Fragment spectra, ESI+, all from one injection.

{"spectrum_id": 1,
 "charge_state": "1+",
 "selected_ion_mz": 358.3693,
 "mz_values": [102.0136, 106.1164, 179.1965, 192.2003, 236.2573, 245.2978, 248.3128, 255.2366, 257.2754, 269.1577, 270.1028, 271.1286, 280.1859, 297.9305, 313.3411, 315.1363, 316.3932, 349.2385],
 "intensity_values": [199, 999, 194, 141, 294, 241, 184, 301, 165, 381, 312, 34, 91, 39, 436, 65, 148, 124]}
Ion formula probably C22H48NO2+. Retention time: 24.9 min.

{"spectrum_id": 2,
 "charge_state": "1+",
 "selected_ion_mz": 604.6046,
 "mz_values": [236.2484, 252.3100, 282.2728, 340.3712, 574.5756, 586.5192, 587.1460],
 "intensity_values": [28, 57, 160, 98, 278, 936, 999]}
Ion formula C40H78NO2+; adduct and structure open. This scan alone may not settle the call. Some main peaks are unassigned, so the spectrum may be mixed. Retention time: 24.6 min.

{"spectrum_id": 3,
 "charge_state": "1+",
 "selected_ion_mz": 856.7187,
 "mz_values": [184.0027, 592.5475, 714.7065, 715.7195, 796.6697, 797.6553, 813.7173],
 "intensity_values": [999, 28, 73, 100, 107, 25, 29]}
Ion formula probably C50H99NO7P+. This scan alone may not settle the call. Retention time: 24.9 min.

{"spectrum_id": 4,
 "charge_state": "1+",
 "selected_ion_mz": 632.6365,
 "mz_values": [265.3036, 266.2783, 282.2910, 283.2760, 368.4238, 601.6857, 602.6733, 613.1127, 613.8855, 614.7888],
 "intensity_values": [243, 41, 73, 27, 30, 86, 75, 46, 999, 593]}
Ion formula C42H82NO2+; adduct and structure open. This scan alone may not settle the call. Some main peaks are unassigned, so the spectrum may be mixed. Retention time: 24.6 min.

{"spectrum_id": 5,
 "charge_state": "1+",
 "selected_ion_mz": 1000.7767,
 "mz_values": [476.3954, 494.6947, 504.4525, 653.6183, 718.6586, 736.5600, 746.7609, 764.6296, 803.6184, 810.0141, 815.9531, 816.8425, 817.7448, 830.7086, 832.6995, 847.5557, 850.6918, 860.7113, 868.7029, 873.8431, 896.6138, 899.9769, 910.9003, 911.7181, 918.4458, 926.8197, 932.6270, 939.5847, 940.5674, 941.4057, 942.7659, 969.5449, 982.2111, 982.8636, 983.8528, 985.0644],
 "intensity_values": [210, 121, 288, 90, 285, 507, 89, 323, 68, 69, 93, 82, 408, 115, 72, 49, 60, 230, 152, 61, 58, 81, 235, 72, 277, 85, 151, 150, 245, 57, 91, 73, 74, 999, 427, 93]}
Ion formula probably C60H107NO8P+. This scan alone may not settle the call. Retention time: 24.9 min.

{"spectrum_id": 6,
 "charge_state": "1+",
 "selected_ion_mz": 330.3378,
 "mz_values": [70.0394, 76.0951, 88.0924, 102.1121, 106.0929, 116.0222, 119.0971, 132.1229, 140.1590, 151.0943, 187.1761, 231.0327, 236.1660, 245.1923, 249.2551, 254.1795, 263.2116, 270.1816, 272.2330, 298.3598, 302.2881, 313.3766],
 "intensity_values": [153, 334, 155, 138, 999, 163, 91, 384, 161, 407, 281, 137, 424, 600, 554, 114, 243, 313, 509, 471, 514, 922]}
Ion formula probably C20H44NO2+. Some main peaks are unassigned, so the spectrum may be mixed. Retention time: 24.9 min.

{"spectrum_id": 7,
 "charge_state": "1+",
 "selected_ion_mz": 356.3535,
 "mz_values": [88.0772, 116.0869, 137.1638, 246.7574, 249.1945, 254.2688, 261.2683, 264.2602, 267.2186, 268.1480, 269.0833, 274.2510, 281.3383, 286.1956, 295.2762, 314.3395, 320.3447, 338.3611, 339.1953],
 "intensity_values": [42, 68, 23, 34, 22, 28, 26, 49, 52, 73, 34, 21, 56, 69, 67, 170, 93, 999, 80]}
Ion formula C22H46NO2+; adduct and structure open. Some main peaks are unassigned, so the spectrum may be mixed. Retention time: 24.8 min.

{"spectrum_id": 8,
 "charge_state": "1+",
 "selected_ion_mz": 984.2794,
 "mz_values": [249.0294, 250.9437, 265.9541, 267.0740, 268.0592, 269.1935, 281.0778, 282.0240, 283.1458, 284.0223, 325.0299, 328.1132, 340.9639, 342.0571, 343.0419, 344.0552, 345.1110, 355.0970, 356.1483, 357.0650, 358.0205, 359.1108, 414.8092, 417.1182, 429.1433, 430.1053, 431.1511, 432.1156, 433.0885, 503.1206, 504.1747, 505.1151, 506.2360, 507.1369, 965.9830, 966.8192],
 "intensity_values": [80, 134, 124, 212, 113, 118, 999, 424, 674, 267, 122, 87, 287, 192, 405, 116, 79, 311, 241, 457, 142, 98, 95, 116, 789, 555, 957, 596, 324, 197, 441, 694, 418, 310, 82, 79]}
Likely siloxane background ion. This scan alone may not settle the call. Estimated probability 0.93. Retention time: 24.8 min.

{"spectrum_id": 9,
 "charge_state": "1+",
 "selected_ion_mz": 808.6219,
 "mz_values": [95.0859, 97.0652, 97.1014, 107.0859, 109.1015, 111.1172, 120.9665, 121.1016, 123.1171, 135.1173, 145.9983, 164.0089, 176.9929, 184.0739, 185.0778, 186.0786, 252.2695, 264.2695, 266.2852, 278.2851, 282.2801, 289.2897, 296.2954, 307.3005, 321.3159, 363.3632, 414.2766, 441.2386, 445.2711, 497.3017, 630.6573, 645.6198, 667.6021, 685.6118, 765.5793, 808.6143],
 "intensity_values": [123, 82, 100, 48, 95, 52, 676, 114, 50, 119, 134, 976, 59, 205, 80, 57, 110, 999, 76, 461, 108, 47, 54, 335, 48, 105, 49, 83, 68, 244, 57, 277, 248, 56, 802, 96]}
Ion formula probably C45H88NNaO7P+. Another ion of the same compound would help confirm this. Estimated probability 0.87. Retention time: 25.0 min.
Fragment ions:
95.0859 C7H11+
97.0652 C6H9O+
97.1014 C7H13+
107.0859 C8H11+
109.1015 C8H13+
111.1172 C8H15+
121.1016 C9H13+
123.1171 C9H15+
135.1173 C10H15+
145.9983 C2H6NNaO3P+
164.0089 C2H8NNaO4P+
176.9929 C3H7NaO5P+
252.2695 C17H34N+
264.2695 C18H34N+
266.2852 C18H36N+
278.2851 C19H36N+
282.2801 C18H36NO+
289.2897 C21H37+
296.2954 C19H38NO+
307.3005 C21H39O+
321.3159 C22H41O+
363.3632 C25H47O+
441.2386 C21H39NaO6P+
445.2711 C21H43NaO6P+
497.3017 C25H47NaO6P+
630.6573 C43H84NO+
667.6021 C43H80NaO3+
685.6118 C43H82NaO4+
765.5793 C43H83NaO7P+
808.6143 C45H88NNaO7P+ (precursor)

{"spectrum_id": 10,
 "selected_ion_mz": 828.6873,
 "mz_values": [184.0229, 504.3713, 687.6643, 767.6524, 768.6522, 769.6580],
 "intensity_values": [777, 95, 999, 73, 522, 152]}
Ion formula probably C48H95NO7P+. This scan alone may not settle the call. Retention time: 24.9 min.

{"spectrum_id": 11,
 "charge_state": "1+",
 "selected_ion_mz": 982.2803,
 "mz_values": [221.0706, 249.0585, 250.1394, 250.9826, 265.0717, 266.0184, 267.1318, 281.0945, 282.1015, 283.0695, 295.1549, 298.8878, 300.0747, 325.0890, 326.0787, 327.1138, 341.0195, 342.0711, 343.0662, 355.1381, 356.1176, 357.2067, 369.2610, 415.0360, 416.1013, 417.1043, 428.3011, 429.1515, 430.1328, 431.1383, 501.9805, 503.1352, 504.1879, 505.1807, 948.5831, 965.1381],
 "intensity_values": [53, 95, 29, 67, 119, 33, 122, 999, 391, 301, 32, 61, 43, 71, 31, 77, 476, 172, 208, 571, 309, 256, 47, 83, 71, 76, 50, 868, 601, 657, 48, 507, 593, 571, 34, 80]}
Likely siloxane background ion. This scan alone may not settle the call. Estimated probability 0.93. Retention time: 24.8 min.

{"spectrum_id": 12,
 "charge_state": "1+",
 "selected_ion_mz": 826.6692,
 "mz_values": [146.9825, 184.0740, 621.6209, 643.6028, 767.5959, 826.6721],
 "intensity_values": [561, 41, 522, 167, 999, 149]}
C46H94NNaO7P+; most likely C46H94NO7P as [M+Na]+. No structure assigned. Class: Glycerophospholipids. Estimated probability 0.78. Retention time: 25.0 min.
Fragment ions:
146.9825 C2H5NaO4P+
621.6209 C41H81O3+
767.5959 C43H85NaO7P+
826.6721 C46H94NNaO7P+ (precursor)

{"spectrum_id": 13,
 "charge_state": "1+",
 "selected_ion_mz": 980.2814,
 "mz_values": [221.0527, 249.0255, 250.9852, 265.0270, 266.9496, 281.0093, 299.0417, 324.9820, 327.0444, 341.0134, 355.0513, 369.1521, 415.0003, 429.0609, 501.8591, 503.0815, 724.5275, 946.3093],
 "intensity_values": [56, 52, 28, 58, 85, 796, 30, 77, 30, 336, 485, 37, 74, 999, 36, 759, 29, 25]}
Likely siloxane background ion. This scan alone may not settle the call. Estimated probability 0.93. Retention time: 24.8 min.

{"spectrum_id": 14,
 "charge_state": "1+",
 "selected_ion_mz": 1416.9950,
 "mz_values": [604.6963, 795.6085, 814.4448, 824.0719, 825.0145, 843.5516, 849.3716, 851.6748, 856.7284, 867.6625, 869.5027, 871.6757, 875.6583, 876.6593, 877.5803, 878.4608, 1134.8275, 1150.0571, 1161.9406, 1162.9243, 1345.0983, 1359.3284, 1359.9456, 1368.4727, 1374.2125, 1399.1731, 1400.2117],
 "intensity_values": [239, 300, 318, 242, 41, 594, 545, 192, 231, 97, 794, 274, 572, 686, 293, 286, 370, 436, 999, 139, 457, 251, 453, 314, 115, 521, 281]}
Tentatively the lipid CL 68:5 (C77H140O17P2, [M+NH4]+). Retention time: 24.7 min.

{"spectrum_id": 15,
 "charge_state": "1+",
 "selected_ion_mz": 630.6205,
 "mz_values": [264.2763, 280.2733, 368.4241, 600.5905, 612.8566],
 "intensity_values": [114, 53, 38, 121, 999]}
Ion formula C42H80NO2+; adduct and structure open. This scan alone may not settle the call. Some main peaks are unassigned, so the spectrum may be mixed. Retention time: 24.7 min.

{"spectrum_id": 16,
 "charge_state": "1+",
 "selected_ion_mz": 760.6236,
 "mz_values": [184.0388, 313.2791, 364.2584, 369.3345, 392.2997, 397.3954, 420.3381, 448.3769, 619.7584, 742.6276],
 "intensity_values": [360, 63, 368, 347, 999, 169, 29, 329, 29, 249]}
Ion formula probably C43H87NO7P+. This scan alone may not settle the call. Retention time: 25.0 min.

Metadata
Species: Homo sapiens
MS platform: LTQ Orbitrap Velos
Study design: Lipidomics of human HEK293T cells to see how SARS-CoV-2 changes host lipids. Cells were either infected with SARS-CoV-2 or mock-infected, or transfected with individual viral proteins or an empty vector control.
Strain: HEK293T
Treatment: viral protein NSP10 plasmid
Material: cells
Time: 48 h
Title: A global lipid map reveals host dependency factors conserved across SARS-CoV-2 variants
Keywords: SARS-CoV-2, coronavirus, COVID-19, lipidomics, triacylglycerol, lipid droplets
